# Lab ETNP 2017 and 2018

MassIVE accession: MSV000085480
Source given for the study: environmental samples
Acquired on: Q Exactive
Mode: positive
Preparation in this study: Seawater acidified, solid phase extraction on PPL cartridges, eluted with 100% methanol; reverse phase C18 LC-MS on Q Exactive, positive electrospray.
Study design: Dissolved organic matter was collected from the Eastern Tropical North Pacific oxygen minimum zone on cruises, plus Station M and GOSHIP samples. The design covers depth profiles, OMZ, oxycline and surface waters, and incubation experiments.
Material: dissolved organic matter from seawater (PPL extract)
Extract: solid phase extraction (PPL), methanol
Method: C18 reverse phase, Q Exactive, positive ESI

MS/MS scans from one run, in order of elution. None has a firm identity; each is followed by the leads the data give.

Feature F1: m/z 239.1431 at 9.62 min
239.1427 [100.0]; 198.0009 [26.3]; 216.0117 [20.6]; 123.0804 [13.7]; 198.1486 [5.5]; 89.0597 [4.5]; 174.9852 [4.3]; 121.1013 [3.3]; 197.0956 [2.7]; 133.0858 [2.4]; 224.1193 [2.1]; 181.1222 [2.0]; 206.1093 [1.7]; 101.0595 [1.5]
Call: Ion formula probably C17H19O+. May be an in-source fragment.

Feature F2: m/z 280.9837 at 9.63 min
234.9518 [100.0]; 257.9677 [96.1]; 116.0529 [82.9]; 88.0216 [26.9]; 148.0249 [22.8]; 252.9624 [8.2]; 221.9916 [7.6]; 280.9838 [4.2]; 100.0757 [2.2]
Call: Reads as inorganic or metal-containing ion. This scan alone may not settle the call.

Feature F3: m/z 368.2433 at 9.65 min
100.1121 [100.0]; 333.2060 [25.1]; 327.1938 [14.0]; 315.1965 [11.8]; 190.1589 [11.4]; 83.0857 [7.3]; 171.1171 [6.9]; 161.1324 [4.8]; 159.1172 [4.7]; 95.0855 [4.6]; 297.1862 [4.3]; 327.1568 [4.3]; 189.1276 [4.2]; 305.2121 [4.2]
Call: Ion formula probably C20H34NO5+.
Annotated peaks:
  333.2060 C20H29O4+ loss of H2O + NH3
  305.2121 C19H29O3+ loss of CH5NO2
  190.1589 C13H20N+
  189.1276 C13H17O+
  171.1171 C13H15+
  161.1324 C12H17+
  159.1172 C12H15+
  95.0855 C7H11+
  83.0857 C6H11+
